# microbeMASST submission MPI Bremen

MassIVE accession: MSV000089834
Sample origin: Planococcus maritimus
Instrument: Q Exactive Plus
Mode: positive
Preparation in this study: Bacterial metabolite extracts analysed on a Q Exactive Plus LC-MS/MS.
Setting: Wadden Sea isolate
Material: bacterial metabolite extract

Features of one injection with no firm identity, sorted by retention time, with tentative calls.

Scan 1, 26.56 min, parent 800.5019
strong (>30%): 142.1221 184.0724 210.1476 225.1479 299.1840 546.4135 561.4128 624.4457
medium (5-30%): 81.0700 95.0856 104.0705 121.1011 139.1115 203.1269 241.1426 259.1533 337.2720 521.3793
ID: A weak lead: PS 36:4;O, C42H74NO11P, [M+H]+.
Peak formulas, by exact mass: 81.0700 C6H9+ | 95.0856 C7H11+ | 104.0705 C4H10NO2+ | 121.1011 C9H13+ | 139.1115 C9H15O+ | 142.1221 C8H16NO+ | 184.0724 C5H15NO4P+ | 203.1269 C10H19O4+ | 210.1476 C12H20NO2+ | 225.1479 C13H21O3+ | 241.1426 C13H21O4+ | 259.1533 C13H23O5+ | 299.1840 C16H27O5+ | 337.2720 C21H37O3+ | 546.4135 C33H56NO5+ | 561.4128 C34H57O6+ | 624.4457 C35H62NO8+

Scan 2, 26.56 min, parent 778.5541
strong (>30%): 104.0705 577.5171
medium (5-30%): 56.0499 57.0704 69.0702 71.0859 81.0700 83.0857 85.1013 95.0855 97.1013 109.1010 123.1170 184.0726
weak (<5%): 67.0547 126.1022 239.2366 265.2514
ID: Ion formula probably C41H81NO10P+.
Candidates for C41H80NO10P [M+H]+, with the chance of each: CCCCCCCCC=CCCCCCCCC(=O)OC(COC(=O)CCCCCCCCCCCCCCC)COP(=O)(O)OCC(N)(CO)CO: 0.18 | CCCCCCCCC=CCCCCCCCC(=O)OCC(COP(=O)(O)OCC(N)(CO)CO)OC(=O)CCCCCCCCCCCCCCC: 0.07 | none of these: 0.75
Peak formulas, by exact mass: 56.0499 C3H6N+ | 57.0704 C4H9+ | 67.0547 C5H7+ | 69.0702 C5H9+ | 71.0859 C5H11+ | 81.0700 C6H9+ | 83.0857 C6H11+ | 85.1013 C6H13+ | 95.0855 C7H11+ | 97.1013 C7H13+ | 104.0705 C4H10NO2+ | 109.1010 C8H13+ | 123.1170 C9H15+ | 184.0726 C5H15NO4P+ | 577.5171 C37H69O4+

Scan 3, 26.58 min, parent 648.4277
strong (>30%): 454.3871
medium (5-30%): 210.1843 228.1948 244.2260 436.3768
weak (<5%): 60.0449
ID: Tentative formulas, best first: C33H62NO11+ 0.60. If right, neutral C33H58O11, [M+NH4]+. Under C33H62NO11+: assigned ions: 454.3871 C27H52NO4+, 436.3768 C27H50NO3+, 244.2260 C14H30NO2+, 228.1948 C13H26NO2+, 210.1843 C13H24NO+. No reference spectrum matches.

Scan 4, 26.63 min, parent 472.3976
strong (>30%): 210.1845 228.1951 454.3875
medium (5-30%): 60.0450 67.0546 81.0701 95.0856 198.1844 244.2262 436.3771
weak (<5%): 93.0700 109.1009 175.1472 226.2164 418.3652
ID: Probably Cer 27:1;O4, C27H53NO5, as [M+H]+.
Peak formulas, by exact mass: 60.0450 C2H6NO+ | 67.0546 C5H7+ | 81.0701 C6H9+ | 93.0700 C7H9+ | 95.0856 C7H11+ | 198.1844 C12H24NO+ | 210.1845 C13H24NO+ | 228.1951 C13H26NO2+ | 244.2262 C14H30NO2+ | 436.3771 C27H50NO3+ loss of 2 H2O | 454.3875 C27H52NO4+ loss of H2O

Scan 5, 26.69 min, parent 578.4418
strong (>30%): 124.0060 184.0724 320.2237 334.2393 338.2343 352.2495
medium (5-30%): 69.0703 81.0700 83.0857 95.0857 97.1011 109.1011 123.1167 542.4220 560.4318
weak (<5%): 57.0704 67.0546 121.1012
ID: Mass differences fit H2O to 560.4318, 2 H2O to 542.4220. Small ions: 123.1167 C9H15+, 109.1011 C8H13+, 97.1011 C7H13+, 95.0857 C7H11+, 83.0857 C6H11+, 81.0700 C6H9+, 69.0703 C5H9+. Tentative formulas, best first: C31H64NO6S+ 0.29. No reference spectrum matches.

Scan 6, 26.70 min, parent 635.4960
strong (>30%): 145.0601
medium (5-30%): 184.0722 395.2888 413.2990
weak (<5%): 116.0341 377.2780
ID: Ion formula probably C37H67N2O6+.
Peak formulas, by exact mass: 116.0341 C4H6NO3+ | 145.0601 C5H9N2O3+ | 395.2888 C22H39N2O4+ | 413.2990 C22H41N2O5+

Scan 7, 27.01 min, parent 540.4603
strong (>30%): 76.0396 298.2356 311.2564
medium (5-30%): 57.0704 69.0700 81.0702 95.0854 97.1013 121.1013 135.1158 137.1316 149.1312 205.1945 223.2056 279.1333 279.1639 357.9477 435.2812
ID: Ion C32H62NO5+, likely [M+H]+ of C32H61NO5; structure open.
Candidates for C32H61NO5 [M+H]+, with the chance of each: CC(C)CCCCCCCCCCCC(=O)OC(CCCCCCCCCC(C)C)CC(=O)NCC(=O)O: 0.21 | 2-(8-pentadecanoyloxypentadecanoylamino)acetic acid, CCCCCCCCCCCCCCC(=O)OC(CCCCCCC)CCCCCCC(=O)NCC(=O)O: 0.15 | none of these: 0.64
Peak formulas, by exact mass: 57.0704 C4H9+ | 69.0700 C5H9+ | 76.0396 C2H6NO2+ | 81.0702 C6H9+ | 95.0854 C7H11+ | 97.1013 C7H13+ | 121.1013 C9H13+ | 135.1158 C10H15+ | 137.1316 C10H17+ | 205.1945 C15H25+ | 223.2056 C15H27O+
